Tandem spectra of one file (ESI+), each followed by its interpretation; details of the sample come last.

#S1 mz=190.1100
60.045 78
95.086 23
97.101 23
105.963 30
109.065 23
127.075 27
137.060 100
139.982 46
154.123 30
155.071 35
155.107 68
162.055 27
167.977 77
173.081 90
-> Fragments with one fitting formula: 97.101 C7H13+, 95.086 C7H11+. No confident formula. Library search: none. Eluted at 90 s.

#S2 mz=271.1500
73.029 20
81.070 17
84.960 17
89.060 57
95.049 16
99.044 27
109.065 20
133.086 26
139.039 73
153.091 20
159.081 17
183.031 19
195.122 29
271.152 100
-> Ion formula probably C12H24NaO5+. A better scan would help confirm this. Estimated probability 0.56. Eluted at 90 s.
Annotated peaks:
  m/z 73.029 C3H5O2+ loss of C9H19NaO3
  m/z 81.070 C6H9+ loss of C6H15NaO5
  m/z 89.060 C4H9O2+ loss of C8H15NaO3
  m/z 95.049 C6H7O+ loss of C6H17NaO4
  m/z 99.044 C5H7O2+ loss of C7H17NaO3
  m/z 109.065 C7H9O+ loss of C5H15NaO4
  m/z 133.086 C6H13O3+ loss of C6H11NaO2
  m/z 153.091 C9H13O2+ loss of C3H11NaO3
  m/z 195.122 C8H19O5+ loss of C4H5Na
  m/z 271.152 C12H24NaO5+ precursor

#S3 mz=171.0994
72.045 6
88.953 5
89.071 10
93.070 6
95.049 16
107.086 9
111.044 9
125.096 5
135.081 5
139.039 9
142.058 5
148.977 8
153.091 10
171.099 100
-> Ion formula probably C7H16NaO3+. This ion alone may not settle the call. Eluted at 90 s.

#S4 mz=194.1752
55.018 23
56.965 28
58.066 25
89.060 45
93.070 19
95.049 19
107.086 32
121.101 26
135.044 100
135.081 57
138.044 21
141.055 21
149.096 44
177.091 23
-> Ion formula probably C9H24NO3+. The call may need more than this one scan. Some main peaks are unassigned, so the spectrum may be mixed. Eluted at 90 s.

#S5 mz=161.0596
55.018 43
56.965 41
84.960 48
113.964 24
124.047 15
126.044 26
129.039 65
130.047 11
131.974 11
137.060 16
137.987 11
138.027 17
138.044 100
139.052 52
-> Fragments with one fitting formula: 55.018 C3H3O+. No confident formula. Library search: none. Eluted at 91 s.

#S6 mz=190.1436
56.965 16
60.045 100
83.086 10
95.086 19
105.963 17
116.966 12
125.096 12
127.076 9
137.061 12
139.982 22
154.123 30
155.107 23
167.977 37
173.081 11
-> C9H20NO3+; most likely C9H19NO3 as [M+H]+. No structure assigned. Estimated probability 0.75. Eluted at 91 s.
Annotated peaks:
  m/z 60.045 C2H6NO+ loss of C7H14O2
  m/z 83.086 C6H11+ loss of C3H9NO3
  m/z 95.086 C7H11+ loss of C2H9NO3
  m/z 127.076 C7H11O2+ loss of C2H9NO
  m/z 154.123 C9H16NO+ loss of 2 H2O
  m/z 155.107 C9H15O2+ loss of H2O + NH3

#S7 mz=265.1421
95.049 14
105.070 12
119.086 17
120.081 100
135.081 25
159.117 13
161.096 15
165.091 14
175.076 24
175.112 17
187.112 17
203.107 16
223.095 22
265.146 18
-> Neutral losses: C3H6 to 223.095. Fragments with one fitting formula: 159.117 C12H15+, 120.081 C8H10N+, 119.086 C9H11+, 105.070 C8H9+, 95.049 C6H7O+. No confident formula. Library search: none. Eluted at 92 s.

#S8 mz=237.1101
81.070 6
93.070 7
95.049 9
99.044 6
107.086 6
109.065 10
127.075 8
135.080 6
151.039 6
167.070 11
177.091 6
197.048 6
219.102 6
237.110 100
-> Fragments with one fitting formula: 109.065 C7H9O+, 107.086 C8H11+, 95.049 C6H7O+, 93.070 C7H9+, 81.070 C6H9+. No confident formula. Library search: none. Eluted at 93 s.

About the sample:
Species: Homo sapiens
Instrument: Q Exactive
Sample: clinical group: healthy; material: oral cavity; method: C18 positive ESI, Q Exactive; extract: ethanol-water (9:1)
Study: Amerindians UrbanizationGradient
Repository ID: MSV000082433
